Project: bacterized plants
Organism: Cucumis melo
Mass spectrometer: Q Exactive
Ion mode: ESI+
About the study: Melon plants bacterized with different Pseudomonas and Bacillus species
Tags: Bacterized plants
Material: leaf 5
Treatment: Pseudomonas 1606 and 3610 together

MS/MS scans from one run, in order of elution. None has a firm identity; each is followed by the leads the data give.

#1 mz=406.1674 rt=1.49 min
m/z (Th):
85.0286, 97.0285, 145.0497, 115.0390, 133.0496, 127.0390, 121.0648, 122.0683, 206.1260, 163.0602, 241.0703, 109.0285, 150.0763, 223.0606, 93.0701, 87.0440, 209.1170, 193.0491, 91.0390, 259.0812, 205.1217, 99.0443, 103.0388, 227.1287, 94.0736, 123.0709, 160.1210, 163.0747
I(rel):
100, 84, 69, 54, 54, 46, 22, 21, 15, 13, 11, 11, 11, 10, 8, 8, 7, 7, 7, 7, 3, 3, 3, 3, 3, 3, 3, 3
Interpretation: Small ions: 163.0602 C6H11O5+, 150.0763 C5H12NO4+, 145.0497 C6H9O4+, 133.0496 C5H9O4+, 127.0390 C6H7O3+, 121.0648 C8H9O+, 115.0390 C5H7O3+, 109.0285 C6H5O2+, 97.0285 C5H5O2+, 93.0701 C7H9+, 91.0390 C3H7O3+, 87.0440 C4H7O2+, 85.0286 C4H5O2+.

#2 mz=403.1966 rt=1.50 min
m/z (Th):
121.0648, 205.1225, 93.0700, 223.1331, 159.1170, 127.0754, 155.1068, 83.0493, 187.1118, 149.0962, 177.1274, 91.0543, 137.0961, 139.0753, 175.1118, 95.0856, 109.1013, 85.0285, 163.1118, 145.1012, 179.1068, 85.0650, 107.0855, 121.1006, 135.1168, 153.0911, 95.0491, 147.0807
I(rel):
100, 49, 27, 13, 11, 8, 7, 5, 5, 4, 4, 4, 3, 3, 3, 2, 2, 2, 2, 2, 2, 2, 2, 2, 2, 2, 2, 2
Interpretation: C19H31O9+; most likely C19H30O9 as [M+H]+. No structure assigned. Confidence 0.84.
Assigned peaks: 223.1331 C13H19O3+ (C6H12O6 lost) | 205.1225 C13H17O2+ (C6H14O7 lost) | 187.1118 C13H15O+ | 177.1274 C12H17O+ | 159.1170 C12H15+ | 155.1068 C9H15O2+ | 149.0962 C10H13O+ | 127.0754 C7H11O2+ | 121.0648 C8H9O+ | 93.0700 C7H9+ | 83.0493 C5H7O+

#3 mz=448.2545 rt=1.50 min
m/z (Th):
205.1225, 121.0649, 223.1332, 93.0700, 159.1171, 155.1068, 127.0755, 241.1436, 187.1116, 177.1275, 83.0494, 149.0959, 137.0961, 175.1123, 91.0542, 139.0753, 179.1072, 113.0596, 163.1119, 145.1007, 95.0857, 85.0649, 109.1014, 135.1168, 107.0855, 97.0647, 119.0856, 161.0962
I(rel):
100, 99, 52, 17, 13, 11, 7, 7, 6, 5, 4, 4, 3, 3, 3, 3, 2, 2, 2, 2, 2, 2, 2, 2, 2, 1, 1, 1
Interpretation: Tentative composition C21H38NO9+. Confidence 0.60.
Assigned peaks: 241.1436 C13H21O4+ | 223.1332 C13H19O3+ | 205.1225 C13H17O2+ | 187.1116 C13H15O+ | 177.1275 C12H17O+ | 159.1171 C12H15+ | 155.1068 C9H15O2+ | 127.0755 C7H11O2+ | 121.0649 C8H9O+ | 93.0700 C7H9+ | 83.0494 C5H7O+

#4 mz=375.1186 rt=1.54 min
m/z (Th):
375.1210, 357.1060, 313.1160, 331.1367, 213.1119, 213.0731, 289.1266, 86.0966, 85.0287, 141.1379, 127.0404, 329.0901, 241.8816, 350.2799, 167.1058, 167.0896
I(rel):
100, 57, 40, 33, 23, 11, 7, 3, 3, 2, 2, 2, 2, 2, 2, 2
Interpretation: Unknown.

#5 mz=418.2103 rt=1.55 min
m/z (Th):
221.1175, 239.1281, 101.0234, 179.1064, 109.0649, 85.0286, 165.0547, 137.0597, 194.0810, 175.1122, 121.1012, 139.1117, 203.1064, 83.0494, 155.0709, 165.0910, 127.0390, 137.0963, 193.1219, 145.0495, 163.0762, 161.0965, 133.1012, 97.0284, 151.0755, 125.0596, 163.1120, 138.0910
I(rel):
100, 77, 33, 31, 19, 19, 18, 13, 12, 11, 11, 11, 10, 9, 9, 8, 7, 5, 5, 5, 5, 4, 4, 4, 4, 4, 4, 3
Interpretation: Small ions: 155.0709 C8H11O3+, 139.1117 C9H15O+, 137.0963 C9H13O+, 127.0390 C6H7O3+, 121.1012 C9H13+, 109.0649 C7H9O+, 101.0234 C4H5O3+, 85.0286 C4H5O2+, 83.0494 C5H7O+.

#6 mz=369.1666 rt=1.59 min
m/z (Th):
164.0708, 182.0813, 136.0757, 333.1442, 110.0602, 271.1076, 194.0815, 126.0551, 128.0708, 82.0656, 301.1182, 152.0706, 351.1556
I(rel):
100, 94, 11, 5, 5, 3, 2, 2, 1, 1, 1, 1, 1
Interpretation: Tentative composition C17H25N2O7+. This ion alone may not settle the call. Confidence 0.77.
Assigned peaks: 333.1442 C17H21N2O5+ (2 H2O lost) | 182.0813 C9H12NO3+ (C8H13NO4 lost) | 164.0708 C9H10NO2+ | 136.0757 C8H10NO+ | 110.0602 C6H8NO+

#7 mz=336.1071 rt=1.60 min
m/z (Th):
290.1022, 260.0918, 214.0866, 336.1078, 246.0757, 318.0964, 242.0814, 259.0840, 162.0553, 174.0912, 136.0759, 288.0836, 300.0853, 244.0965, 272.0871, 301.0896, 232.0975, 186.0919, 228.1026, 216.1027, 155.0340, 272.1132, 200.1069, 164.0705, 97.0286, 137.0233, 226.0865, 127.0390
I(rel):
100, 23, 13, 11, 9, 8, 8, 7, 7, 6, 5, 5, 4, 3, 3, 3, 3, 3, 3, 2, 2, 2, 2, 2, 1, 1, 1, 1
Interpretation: C16H18NO7+; most likely C16H17NO7 as [M+H]+. No structure assigned. Confidence 0.72.
Candidates for C16H17NO7 [M+H]+, with the chance of each: Salfredin A7, CC(C(=O)O)C1Cc2c(cc3c(c2O)CN(C(C)C(=O)O)C3=O)O1 0.13 | CCN1C(=O)c2c(cc3c(c2O)OCO3)C2=CC(O)C(O)C(O)C21 0.03 | something else 0.84
Assigned peaks: 336.1078 C16H18NO7+ (precursor) | 318.0964 C16H16NO6+ (H2O lost) | 290.1022 C15H16NO5+ (CH2O2 lost) | 260.0918 C14H14NO4+ (C2H4O3 lost) | 246.0757 C13H12NO4+ (C3H6O3 lost) | 242.0814 C14H12NO3+ (C2H6O4 lost) | 214.0866 C13H12NO2+ (C3H6O5 lost) | 174.0912 C11H12NO+ (C5H6O6 lost) | 162.0553 C9H8NO2+ (C7H10O5 lost) | 136.0759 C8H10NO+

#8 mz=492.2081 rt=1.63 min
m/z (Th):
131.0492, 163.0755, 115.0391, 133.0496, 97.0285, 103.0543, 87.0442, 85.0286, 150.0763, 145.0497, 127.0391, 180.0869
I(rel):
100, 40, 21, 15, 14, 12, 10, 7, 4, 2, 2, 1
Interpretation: [M+NH4]+ of C21H30O12; a weak lead is COc1cc(C=CCO)ccc1OC1OC(COC2OCC(O)(CO)C2O)C(O)C(O)C1O or something close to it. Confidence 0.52.
Candidates for C21H30O12 [M+NH4]+, with the chance of each: COc1cc(C=CCO)ccc1OC1OC(CO)C(O)C(OC2OCC(O)(CO)C2O)C1O 0.06 | COc1cc(C=CCOC2OC(COC3OCC(O)(CO)C3O)C(O)C(O)C2O)ccc1O 0.04 | COc1cc(C=CCO)ccc1OC1OC(COC2OCC(O)(CO)C2O)C(O)C(O)C1O 0.04 | something else 0.86
Assigned peaks: 163.0755 C10H11O2+ | 150.0763 C5H12NO4+ | 133.0496 C5H9O4+ | 131.0492 C9H7O+ | 115.0391 C5H7O3+ | 103.0543 C8H7+ | 97.0285 C5H5O2+ | 87.0442 C4H7O2+ | 85.0286 C4H5O2+

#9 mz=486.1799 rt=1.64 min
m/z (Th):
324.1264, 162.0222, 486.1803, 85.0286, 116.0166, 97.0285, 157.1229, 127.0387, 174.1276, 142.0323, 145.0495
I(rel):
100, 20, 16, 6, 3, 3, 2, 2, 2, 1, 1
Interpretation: Neutral losses: C6H10O5 to 324.1264. Tentative formulas, best first: C22H32NO9S+ (100% of fragment height). Assuming C22H32NO9S+: peaks explained: 324.1264 C16H22NO4S+, 162.0222 C5H8NO3S+, 85.0286 C4H5O2+.

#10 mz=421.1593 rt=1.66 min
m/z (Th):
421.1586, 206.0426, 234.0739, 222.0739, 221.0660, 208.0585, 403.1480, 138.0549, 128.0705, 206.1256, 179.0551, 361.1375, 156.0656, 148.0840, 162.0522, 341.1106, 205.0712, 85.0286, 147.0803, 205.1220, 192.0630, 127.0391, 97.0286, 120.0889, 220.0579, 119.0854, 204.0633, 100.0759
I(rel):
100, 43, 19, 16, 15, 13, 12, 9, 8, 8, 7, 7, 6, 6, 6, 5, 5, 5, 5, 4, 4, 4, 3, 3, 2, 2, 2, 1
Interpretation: Tentative composition C18H26N2NaO8+. Confidence 0.60.
Assigned peaks: 421.1586 C18H26N2NaO8+ (precursor) | 403.1480 C18H24N2NaO7+ (H2O lost) | 361.1375 C16H22N2NaO6+ (C2H4O2 lost) | 234.0739 C10H13NNaO4+ (C8H13NO4 lost) | 222.0739 C9H13NNaO4+ (C9H13NO4 lost) | 221.0660 C8H13O7+ | 220.0579 C9H11NNaO4+ | 208.0585 C8H11NNaO4+ | 206.0426 C8H9NNaO4+ | 205.1220 C13H17O2+ | 205.0712 C8H13O6+ | 204.0633 C9H11NNaO3+ | 192.0630 C8H11NNaO3+ | 179.0551 C6H11O6+ | 162.0522 C7H9NNaO2+ | 156.0656 C7H10NO3+ | 147.0803 C10H11O+ | 138.0549 C7H8NO2+ | 128.0705 C6H10NO2+ | 127.0391 C6H7O3+ | 119.0854 C9H11+ | 97.0286 C5H5O2+ | 85.0286 C4H5O2+

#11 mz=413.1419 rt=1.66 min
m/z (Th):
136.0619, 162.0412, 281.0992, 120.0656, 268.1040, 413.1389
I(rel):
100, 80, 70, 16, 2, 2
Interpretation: Likely N6-Threonylcarbamoyladenosine, CC(O)C(NC(=O)Nc1ncnc2c1ncn2C1OC(CO)C(O)C1O)C(=O)O (C15H20N6O8, [M+H]+). Class: Purine nucleosides. Confidence 0.76.
Candidates for C15H20N6O8 [M+H]+, with the chance of each: N6-Threonylcarbamoyladenosine, CC(O)C(NC(=O)Nc1ncnc2c1ncn2C1OC(CO)C(O)C1O)C(=O)O 0.76 | something else 0.24
Assigned peaks: 413.1389 C15H21N6O8+ (precursor) | 281.0992 C10H13N6O4+ (piece *n1cnc2c(NC(=O)NC(C(=O)O)C(C)O)ncnc21) | 162.0412 C6H4N5O+ | 136.0619 C5H6N5+ protonated adenine | 120.0656 C4H10NO3+ (piece *NC(C(=O)O)C(C)O)

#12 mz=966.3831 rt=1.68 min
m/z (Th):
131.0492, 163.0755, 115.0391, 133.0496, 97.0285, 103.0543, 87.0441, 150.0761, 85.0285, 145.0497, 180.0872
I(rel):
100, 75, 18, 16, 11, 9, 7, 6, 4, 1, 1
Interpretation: Tentative composition C42H64NO24+. Confidence 0.67.
Assigned peaks: 163.0755 C10H11O2+ | 150.0761 C5H12NO4+ | 133.0496 C5H9O4+ | 131.0492 C9H7O+ | 115.0391 C5H7O3+ | 103.0543 C8H7+ | 97.0285 C5H5O2+ | 87.0441 C4H7O2+ | 85.0285 C4H5O2+

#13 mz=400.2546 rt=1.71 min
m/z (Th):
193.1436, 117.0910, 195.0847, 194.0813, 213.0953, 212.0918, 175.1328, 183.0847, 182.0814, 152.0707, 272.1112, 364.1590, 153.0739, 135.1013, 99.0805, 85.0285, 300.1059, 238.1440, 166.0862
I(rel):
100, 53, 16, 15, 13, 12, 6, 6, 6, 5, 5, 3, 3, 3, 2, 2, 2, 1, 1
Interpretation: Tentative composition C17H38NO9+. Confidence 0.51.
Assigned peaks: 212.0918 C10H14NO4+ (C7H24O5 lost) | 194.0813 C10H12NO3+ | 193.1436 C9H21O4+ | 182.0814 C9H12NO3+ | 175.1328 C9H19O3+ | 152.0707 C8H10NO2+ | 117.0910 C6H13O2+

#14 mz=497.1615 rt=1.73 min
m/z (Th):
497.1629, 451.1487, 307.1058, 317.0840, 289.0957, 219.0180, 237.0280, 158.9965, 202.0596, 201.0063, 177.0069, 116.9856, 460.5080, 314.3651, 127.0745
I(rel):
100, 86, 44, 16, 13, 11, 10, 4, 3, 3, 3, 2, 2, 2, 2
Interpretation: Tentative composition C21H30NaO12+. This ion alone may not settle the call.

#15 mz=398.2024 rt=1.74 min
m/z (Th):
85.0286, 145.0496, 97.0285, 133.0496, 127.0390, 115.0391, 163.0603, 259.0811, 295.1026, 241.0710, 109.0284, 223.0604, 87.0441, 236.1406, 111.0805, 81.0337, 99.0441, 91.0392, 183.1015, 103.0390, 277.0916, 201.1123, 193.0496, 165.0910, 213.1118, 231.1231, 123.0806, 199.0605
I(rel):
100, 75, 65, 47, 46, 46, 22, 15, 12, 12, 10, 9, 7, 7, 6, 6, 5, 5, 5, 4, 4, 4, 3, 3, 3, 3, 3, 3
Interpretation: [M+NH4]+ of C16H28O10; a weak lead is C=C(C)CCOC1OC(COC2OCC(O)C(O)C2O)C(O)C(O)C1O or something close to it. Class: Fatty Acyls. Confidence 0.52.
Candidates for C16H28O10 [M+NH4]+, with the chance of each: C=C(C)CCOC1OC(COC2OCC(O)C(O)C2O)C(O)C(O)C1O 0.08 | C=C(C)CCOC1OC(COC2OC(CO)C(O)C2O)C(O)C(O)C1O 0.05 | CCC=CCOC1OC(COC2OCC(O)C(O)C2O)C(O)C(O)C1O 0.05 | something else 0.82
Assigned peaks: 295.1026 C11H19O9+ (C5H13NO lost) | 183.1015 C10H15O3+ | 163.0603 C6H11O5+ | 145.0496 C6H9O4+ | 133.0496 C5H9O4+ | 127.0390 C6H7O3+ | 115.0391 C5H7O3+ | 111.0805 C7H11O+ | 109.0284 C6H5O2+ | 99.0441 C5H7O2+ | 97.0285 C5H5O2+ | 91.0392 C3H7O3+ | 87.0441 C4H7O2+ | 85.0286 C4H5O2+ | 81.0337 C5H5O+

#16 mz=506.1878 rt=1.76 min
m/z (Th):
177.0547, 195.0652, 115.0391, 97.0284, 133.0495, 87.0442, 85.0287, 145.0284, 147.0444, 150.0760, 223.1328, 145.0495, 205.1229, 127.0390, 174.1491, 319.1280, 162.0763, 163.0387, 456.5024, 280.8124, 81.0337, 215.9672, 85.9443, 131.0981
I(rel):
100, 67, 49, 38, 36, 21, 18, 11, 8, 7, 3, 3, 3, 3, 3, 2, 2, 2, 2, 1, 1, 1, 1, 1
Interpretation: Likely COc1cc(C=CC(=O)O)ccc1OC1OC(CO)C(O)C(O)C1OC1OCC(O)(CO)C1O or a close isomer (C21H28O13, [M+NH4]+). Confidence 0.89.
Candidates for C21H28O13 [M+NH4]+, with the chance of each: COc1cc(C=CC(=O)O)ccc1OC1OC(CO)C(O)C(O)C1OC1OCC(O)(CO)C1O 0.24 | something else 0.76
Assigned peaks: 195.0652 C10H11O4+ | 177.0547 C10H9O3+ | 150.0760 C5H12NO4+ | 147.0444 C9H7O2+ | 145.0284 C9H5O2+ | 133.0495 C5H9O4+ | 115.0391 C5H7O3+ | 97.0284 C5H5O2+ | 87.0442 C4H7O2+ | 85.0287 C4H5O2+

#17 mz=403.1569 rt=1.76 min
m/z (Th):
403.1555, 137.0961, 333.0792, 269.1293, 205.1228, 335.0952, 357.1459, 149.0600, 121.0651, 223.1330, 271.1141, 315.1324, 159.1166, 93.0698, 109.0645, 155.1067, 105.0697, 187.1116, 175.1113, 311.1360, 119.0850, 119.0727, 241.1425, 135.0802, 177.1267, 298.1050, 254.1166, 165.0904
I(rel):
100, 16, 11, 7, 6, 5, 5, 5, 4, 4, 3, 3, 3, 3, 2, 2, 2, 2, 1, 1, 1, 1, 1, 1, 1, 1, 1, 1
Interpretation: Tentative composition C16H28NaO10+. A better scan would help confirm this. Confidence 0.59.
Assigned peaks: 403.1555 C16H28NaO10+ (precursor) | 335.0952 C11H20NaO10+ (C5H8 lost) | 333.0792 C11H18NaO10+ (C5H10 lost) | 223.1330 C13H19O3+ (C3H9NaO7 lost) | 205.1228 C13H17O2+ (C3H11NaO8 lost) | 187.1116 C13H15O+ | 177.1267 C12H17O+ | 175.1113 C12H15O+ | 165.0904 C10H13O2+ | 159.1166 C12H15+ | 155.1067 C9H15O2+ | 149.0600 C9H9O2+ | 137.0961 C9H13O+ | 135.0802 C9H11O+ | 121.0651 C8H9O+ | 119.0850 C9H11+ | 109.0645 C7H9O+ | 105.0697 C8H9+ | 93.0698 C7H9+

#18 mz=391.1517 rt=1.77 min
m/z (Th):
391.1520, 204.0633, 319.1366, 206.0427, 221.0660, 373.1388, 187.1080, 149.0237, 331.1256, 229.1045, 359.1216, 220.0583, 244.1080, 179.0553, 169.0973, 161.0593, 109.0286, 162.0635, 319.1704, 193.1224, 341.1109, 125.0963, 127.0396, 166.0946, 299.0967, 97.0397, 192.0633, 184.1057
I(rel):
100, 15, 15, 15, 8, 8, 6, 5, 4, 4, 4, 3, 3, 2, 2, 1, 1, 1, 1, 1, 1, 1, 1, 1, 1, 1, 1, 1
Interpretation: Small ions: 169.0973 C8H13N2O2+, 125.0963 C8H13O+, 109.0286 C6H5O2+.

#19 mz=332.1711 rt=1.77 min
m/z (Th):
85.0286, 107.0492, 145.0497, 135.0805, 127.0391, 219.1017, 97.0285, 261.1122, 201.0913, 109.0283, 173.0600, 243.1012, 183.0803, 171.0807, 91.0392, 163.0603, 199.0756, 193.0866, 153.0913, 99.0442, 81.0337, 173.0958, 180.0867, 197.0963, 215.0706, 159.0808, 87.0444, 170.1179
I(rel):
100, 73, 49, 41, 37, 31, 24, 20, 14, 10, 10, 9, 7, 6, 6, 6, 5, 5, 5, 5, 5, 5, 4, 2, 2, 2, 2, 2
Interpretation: [M+NH4]+ of C15H22O7; a weak lead is OCCCc1ccc(OC2OC(CO)C(O)C(O)C2O)cc1 or something close to it. Confidence 0.52.
Candidates for C15H22O7 [M+NH4]+, with the chance of each: OCCCc1ccc(OC2OC(CO)C(O)C(O)C2O)cc1 0.16 | OCC1OC(OCCCc2ccc(O)cc2)C(O)C(O)C1O 0.04 | something else 0.80
Assigned peaks: 261.1122 C15H17O4+ (H9NO3 lost) | 243.1012 C15H15O3+ (H11NO4 lost) | 219.1017 C13H15O3+ (C2H11NO4 lost) | 201.0913 C13H13O2+ (C2H13NO5 lost) | 199.0756 C13H11O2+ (C2H15NO5 lost) | 183.0803 C13H11O+ (C2H15NO6 lost) | 173.0958 C12H13O+ (C3H13NO6 lost) | 173.0600 C11H9O2+ (C4H17NO5 lost) | 171.0807 C12H11O+ (C3H15NO6 lost) | 163.0603 C6H11O5+ (C9H15NO2 lost) | 153.0913 C9H13O2+ (C6H13NO5 lost) | 145.0497 C6H9O4+ (C9H17NO3 lost) | 135.0805 C9H11O+ (C6H15NO6 lost) | 127.0391 C6H7O3+ | 109.0283 C6H5O2+ | 107.0492 C7H7O+ | 99.0442 C5H7O2+ | 97.0285 C5H5O2+ | 91.0392 C3H7O3+ | 85.0286 C4H5O2+ | 81.0337 C5H5O+
